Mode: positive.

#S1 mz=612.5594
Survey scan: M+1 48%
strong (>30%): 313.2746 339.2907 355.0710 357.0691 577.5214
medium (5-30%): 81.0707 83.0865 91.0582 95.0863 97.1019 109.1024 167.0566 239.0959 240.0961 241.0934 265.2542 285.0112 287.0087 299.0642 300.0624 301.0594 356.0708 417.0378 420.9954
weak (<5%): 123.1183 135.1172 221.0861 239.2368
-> Composition C37H74NO5+; not identified further. Elutes at 1156 s. Energy setting: 25.

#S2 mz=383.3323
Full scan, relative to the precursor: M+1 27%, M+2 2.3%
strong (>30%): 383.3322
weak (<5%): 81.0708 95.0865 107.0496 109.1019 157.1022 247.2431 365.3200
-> Tentatively 3,5-cholestadien-7-one, CC(C)CCCC(C)C1CCC2C3C(=O)C=C4C=CCCC4(C)C3CCC12C (C27H42O, [M+H]+). Elutes at 1156 s. Energy setting: 25.
Structure candidates, most likely first: 51% 3,5-cholestadien-7-one, CC(C)CCCC(C)C1CCC2C3C(=O)C=C4C=CCCC4(C)C3CCC12C as [M+H]+; 13% CC(C)CCCC(C)C1CCC2C3=CC=C4CC(=O)CCC4(C)C3CCC21C as [M+H]+; 4% 7-Oxocholesterol, CC(C)CCCC(C)C1CCC2C3C(=O)C=C4CC(O)CCC4(C)C3CCC12C as [M+H-H2O]+; 4% CC(C)CCCC(C)C1CCC2C3C(C=O)=C4C=CCCC4(C)C3CCC12C as [M+H]+; 28% something else

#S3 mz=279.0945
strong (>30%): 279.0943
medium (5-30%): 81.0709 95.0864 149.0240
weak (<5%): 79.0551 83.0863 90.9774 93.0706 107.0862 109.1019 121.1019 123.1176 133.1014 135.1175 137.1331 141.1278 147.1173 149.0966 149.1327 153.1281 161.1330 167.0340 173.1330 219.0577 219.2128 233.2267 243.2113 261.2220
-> Ion formula probably C18H16OP+. The spectrum may be mixed. Elutes at 1157 s. Energy setting: 25.

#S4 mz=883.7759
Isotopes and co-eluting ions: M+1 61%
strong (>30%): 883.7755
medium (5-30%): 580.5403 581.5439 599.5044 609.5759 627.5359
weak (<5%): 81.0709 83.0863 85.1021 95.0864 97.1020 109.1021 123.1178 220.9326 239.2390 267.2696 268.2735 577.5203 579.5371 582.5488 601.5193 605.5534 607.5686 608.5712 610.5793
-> Ion formula probably C55H104NaO6+. Elutes at 1159 s. Energy setting: 25.

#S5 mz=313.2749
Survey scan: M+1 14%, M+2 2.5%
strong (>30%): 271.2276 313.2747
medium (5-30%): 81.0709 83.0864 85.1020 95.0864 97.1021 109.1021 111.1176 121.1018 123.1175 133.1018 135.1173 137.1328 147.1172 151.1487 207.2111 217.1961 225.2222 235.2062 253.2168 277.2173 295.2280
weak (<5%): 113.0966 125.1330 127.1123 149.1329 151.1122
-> Composition C19H37O3+; not identified further. May be an in-source fragment. Elutes at 1159 s. Energy setting: 25.

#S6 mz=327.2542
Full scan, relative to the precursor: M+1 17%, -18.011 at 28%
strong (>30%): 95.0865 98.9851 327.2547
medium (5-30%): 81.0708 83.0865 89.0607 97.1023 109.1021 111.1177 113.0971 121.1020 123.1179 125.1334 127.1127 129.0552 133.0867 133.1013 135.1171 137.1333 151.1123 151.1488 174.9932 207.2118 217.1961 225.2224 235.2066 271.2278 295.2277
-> Composition C19H35O4+; not identified further. A better scan would help confirm this. Elutes at 1159 s. Energy setting: 25.

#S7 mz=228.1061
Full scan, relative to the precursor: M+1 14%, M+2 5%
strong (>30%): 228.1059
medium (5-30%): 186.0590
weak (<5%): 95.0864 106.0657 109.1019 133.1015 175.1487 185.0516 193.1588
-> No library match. Formula: undetermined. Mass differences fit C3H6 to 186.0590. Low-mass fragments fit 109.1019 C8H13+, 106.0657 C7H8N+, 95.0864 C7H11+. Elutes at 1160 s. Energy setting: 25.

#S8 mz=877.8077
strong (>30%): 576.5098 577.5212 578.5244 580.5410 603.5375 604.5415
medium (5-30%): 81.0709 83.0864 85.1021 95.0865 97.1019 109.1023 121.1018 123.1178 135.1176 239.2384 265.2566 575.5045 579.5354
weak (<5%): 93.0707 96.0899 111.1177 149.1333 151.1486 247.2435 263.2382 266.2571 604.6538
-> Composition C55H106NO6+; not identified further. The selected precursor is its M+1 isotope peak. Elutes at 1161 s. Energy setting: 25.

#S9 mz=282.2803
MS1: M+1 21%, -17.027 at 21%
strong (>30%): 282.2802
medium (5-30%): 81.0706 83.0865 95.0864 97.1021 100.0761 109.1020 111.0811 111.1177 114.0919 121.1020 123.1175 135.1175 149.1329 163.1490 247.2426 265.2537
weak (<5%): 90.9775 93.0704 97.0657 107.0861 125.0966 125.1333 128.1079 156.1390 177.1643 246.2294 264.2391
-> Composition C18H36NO+; not identified further. Elutes at 1161 s. Energy setting: 25.

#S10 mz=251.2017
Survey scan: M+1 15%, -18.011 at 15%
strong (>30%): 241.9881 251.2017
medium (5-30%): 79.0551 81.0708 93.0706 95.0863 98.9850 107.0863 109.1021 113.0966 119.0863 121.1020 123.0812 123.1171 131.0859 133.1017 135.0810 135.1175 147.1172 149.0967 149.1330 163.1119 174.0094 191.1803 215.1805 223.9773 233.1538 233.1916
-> Composition C16H27O2+; not identified further. Elutes at 1161 s. Energy setting: 25.

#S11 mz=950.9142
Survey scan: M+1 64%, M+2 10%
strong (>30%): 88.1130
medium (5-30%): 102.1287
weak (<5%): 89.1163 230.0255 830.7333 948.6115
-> Ion formula probably C60H120NO6+. Elutes at 1161 s. Energy setting: 25.

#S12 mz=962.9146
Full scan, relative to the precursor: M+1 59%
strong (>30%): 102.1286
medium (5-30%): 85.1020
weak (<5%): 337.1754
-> Ion formula probably C61H120NO6+. Elutes at 1161 s. Energy setting: 25.

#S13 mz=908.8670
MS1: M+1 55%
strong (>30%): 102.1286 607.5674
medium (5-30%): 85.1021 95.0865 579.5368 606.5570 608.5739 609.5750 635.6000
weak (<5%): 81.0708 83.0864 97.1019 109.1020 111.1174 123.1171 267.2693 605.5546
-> Composition C57H114NO6+; not identified further. Elutes at 1161 s. Energy setting: 25.

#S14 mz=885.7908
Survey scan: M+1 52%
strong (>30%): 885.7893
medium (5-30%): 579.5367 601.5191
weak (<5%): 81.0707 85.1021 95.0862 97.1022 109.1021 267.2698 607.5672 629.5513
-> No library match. Formula: undetermined. Low-mass fragments fit 95.0862 C7H11+, 85.1021 C6H13+, 81.0707 C6H9+. Elutes at 1162 s. Energy setting: 25.

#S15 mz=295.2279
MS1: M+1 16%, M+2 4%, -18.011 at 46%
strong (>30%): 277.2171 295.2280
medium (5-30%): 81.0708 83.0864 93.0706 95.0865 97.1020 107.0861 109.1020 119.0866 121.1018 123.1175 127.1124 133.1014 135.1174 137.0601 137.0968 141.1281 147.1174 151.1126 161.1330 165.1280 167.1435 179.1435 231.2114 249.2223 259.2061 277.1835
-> Ion C18H31O3+, likely [M+H]+ of C18H30O3; structure open. Elutes at 1162 s. Energy setting: 25.

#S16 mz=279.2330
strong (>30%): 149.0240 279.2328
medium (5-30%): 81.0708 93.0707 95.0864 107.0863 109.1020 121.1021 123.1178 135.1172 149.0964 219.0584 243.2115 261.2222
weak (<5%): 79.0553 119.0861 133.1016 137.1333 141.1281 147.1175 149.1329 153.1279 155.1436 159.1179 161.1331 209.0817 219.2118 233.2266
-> Composition C18H31O2+; not identified further. The spectrum may be mixed. Elutes at 1162 s. Energy setting: 25.

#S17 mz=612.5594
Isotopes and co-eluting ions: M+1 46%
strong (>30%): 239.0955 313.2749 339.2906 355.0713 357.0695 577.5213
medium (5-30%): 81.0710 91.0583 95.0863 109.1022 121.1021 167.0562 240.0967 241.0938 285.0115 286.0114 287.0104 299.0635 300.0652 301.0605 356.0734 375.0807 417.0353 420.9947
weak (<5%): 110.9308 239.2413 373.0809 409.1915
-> Composition C37H74NO5+; not identified further. Elutes at 1164 s. Energy setting: 25.

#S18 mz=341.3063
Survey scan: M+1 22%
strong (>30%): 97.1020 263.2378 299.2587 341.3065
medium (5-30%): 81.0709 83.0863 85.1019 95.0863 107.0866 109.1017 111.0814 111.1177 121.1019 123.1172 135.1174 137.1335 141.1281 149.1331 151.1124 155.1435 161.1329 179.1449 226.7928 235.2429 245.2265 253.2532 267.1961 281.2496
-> Composition C21H41O3+; not identified further. May be an in-source fragment. Elutes at 1164 s. Energy setting: 25.

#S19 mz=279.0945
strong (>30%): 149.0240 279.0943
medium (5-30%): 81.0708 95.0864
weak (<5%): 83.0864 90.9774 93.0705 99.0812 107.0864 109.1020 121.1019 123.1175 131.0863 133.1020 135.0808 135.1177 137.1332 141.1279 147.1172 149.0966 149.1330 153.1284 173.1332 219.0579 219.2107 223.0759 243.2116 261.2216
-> Ion formula probably C18H16OP+. The spectrum may be mixed. Elutes at 1165 s. Energy setting: 25.

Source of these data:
Species: Mus musculus
Mass spectrometer: Thermo Q Exactive Plus Orbitrap
Treatment: normal diet
Method: positive mode, reversed phase C18
Time: 16 weeks
Genotype: wild type
Material: liver
Sample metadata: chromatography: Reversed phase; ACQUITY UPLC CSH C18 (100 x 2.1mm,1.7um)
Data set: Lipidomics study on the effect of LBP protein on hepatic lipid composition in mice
